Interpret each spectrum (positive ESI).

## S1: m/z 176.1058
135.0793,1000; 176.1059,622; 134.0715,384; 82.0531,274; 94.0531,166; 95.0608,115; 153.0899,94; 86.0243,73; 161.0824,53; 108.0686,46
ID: By mass alone: 161.0824 C8H9N4+, 134.0715 C7H8N3+. No confident formula. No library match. Elutes at 922 s.

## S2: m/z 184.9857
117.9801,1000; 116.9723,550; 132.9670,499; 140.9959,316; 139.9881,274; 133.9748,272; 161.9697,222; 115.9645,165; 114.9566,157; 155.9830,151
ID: Reads as inorganic or metal-containing ion. Elutes at 921 s.

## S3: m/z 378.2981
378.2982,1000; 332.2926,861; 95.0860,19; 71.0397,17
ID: Mass differences fit CH2O2 to 332.2926. The ion is C21H41NNaO3+. This scan alone may not settle the call. Elutes at 920 s.

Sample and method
Source given for the study: environmental samples
Method: laboratory 7
Material: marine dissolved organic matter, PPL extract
Extract: PPL solid-phase extraction
Title: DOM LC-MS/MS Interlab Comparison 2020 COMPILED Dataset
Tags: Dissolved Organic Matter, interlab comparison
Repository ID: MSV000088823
